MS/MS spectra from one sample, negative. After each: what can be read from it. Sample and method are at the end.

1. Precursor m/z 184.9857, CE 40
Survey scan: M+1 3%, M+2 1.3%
78.959	97	O3P-
96.970	100	H2O4P-
184.986	11	C3H6O7P- (precursor)
Annotation: [M-H]- of C3H7O7P; best candidate, uncertain: 3-phosphoglyceric acid, O=C(O)C(O)COP(=O)(O)O. Confidence 0.59. RT = 34 s.
Chance of each structure for C3H7O7P [M-H]-: 3-phosphoglyceric acid, O=C(O)C(O)COP(=O)(O)O: 0.59 | 2-phosphoglyceric acid, O=C(O)C(CO)OP(=O)(O)O: 0.22 | phosphono 2,3-dihydroxypropanoate, O=C(OP(=O)(O)O)C(O)CO: 0.03 | other: 0.16

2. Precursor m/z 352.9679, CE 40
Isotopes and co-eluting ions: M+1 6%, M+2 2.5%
78.959	100	O3P-
96.970	21	H2O4P-
166.975	34	C3H4O6P-
184.986	31	C3H6O7P-
Annotation: Ion formula probably C6H11O13P2-. Confidence 0.64. RT = 35 s

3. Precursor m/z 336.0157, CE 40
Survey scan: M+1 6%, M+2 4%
78.959	23	O3P-
79.957	26
80.965	47	HO3S-
96.970	87	H2O4P-
124.007	100	C2H6NO3S-
136.007	42	C3H6NO3S-
166.018	57	C4H8NO4S-
220.028	15
238.039	30	C7H12NO6S-
336.016	28	C7H15NO10PS- (precursor)
Annotation: C7H15NO10PS-; most likely C7H16NO10PS as [M-H]-. No structure assigned. Likely class: Organic phosphoric acids and derivatives. Confidence 0.82. RT = 35 s.
Chance of each structure for C7H16NO10PS [M-H]-: O=C(COP(=O)(O)O)C(O)C(O)CNCCS(=O)(=O)O (in silico): 0.11 | other: 0.89

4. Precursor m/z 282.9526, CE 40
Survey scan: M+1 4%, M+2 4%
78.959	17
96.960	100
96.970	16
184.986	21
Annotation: Reads as inorganic or metal-containing ion. Confidence 0.80. RT = 36 s

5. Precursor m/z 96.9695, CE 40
78.959	100	O3P-
96.970	13	H2O4P- (precursor)
Annotation: Ion formula probably H2O4P-. May be an in-source fragment. Confidence 0.83. RT = 36 s

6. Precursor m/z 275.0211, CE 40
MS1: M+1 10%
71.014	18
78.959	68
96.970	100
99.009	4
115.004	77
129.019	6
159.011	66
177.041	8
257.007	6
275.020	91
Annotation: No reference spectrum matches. No confident formula. RT = 36 s

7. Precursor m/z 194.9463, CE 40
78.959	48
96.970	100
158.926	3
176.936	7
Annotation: Reads as inorganic or metal-containing ion. Confidence 0.80. RT = 37 s

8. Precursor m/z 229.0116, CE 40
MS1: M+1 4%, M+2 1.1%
78.959	100	O3P-
96.970	69	H2O4P-
138.980	12	C2H4O5P-
211.001	11	C5H8O7P-
229.012	7	C5H10O8P- (precursor)
Annotation: [M-H]- of C5H11O8P; best candidate, uncertain: Ribose-5-phosphate, O=CC(O)C(O)C(O)COP(=O)(O)O. Confidence 0.59. RT = 37 s.
Chance of each structure for C5H11O8P [M-H]-: Ribose-5-phosphate, O=CC(O)C(O)C(O)COP(=O)(O)O: 0.59 | Ribose 5-phosphate, O=P(O)(O)OCC1OC(O)C(O)C1O: 0.08 | other: 0.33

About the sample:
Sample origin: Homo sapiens
Acquired on: Thermo Q Exactive HF-X Orbitrap
Sample metadata: treatment: beta-glucan plus physiologic carbon sources; method: reversed phase C18, negative mode; material: monocytes (cultured cells); sample source: Cultured cells; chromatography: Reversed phase; ACQUITY UPLC BEH C18 (100 x 2.1mm,1.7um)
Title: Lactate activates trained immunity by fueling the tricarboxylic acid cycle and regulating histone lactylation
